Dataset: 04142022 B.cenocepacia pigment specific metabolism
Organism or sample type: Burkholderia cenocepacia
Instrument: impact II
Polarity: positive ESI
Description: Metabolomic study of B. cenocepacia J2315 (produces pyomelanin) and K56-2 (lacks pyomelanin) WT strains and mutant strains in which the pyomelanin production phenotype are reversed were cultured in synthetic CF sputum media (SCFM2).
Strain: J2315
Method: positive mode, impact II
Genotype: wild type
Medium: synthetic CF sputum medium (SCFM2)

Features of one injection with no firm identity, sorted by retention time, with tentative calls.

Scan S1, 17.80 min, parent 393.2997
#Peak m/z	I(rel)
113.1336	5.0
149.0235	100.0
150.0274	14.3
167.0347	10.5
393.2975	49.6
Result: Ion C22H42NaO4+, likely [M+Na]+ of C22H42O4; structure open.

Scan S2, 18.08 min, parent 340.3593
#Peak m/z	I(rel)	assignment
88.0759	9.9	C4H10NO+
102.0914	5.4	C5H12NO+
116.1073	6.4	C6H14NO+
284.2942	28.6	C18H38NO+
285.2981	7.4
338.3429	8.8
340.3577	100.0	precursor
Result: Ion C22H46NO+, likely [M+H]+ of C22H45NO; structure open.
Candidates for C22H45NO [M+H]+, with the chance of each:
N-butyloctadecanamide, CCCCCCCCCCCCCCCCCC(=O)NCCCC, p=0.23
other, p=0.77

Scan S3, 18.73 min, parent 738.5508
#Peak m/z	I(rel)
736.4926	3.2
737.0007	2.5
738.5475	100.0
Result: The ion is C40H77NNaO9+. This ion alone may not settle the call.

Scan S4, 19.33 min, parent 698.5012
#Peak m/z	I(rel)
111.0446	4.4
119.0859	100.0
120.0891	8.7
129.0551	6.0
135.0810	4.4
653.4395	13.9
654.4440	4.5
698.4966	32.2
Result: Precursor loses C2H7N to 653.4395. Small ions: 119.0859 C9H11+. No formula scored well. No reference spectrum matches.

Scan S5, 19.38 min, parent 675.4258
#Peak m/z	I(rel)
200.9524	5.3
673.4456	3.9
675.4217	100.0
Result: Tentative composition C40H60NaO7+. This ion alone may not settle the call.

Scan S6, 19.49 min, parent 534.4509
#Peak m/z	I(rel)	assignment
270.2434	10.0	C16H32NO2+
292.2262	3.7
534.4489	100.0	precursor
Result: Ion C31H61NNaO4+, likely [M+Na]+ of C31H61NO4; structure open. This ion alone may not settle the call.

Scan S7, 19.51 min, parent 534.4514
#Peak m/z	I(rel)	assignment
270.2437	11.2	C16H32NO2+
292.2262	4.4
534.4489	100.0	precursor
Result: Ion C31H61NNaO4+, likely [M+Na]+ of C31H61NO4; structure open. This ion alone may not settle the call.

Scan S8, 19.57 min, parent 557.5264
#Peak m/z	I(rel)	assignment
74.0602	5.2	C3H8NO+
92.0713	8.6	C3H10NO2+
270.2436	100.0	C16H32NO2+
271.2469	18.1
288.2549	6.5	C16H34NO3+
512.4689	35.7	C31H62NO4+
513.4693	14.1
Result: Tentative composition C33H69N2O4+.

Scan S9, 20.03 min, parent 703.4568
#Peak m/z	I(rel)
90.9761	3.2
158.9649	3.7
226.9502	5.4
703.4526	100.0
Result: Tentative composition C42H64NaO7+. This ion alone may not settle the call.

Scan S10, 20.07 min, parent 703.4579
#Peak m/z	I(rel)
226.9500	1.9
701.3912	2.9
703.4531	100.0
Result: Tentative composition C42H64NaO7+. This ion alone may not settle the call.
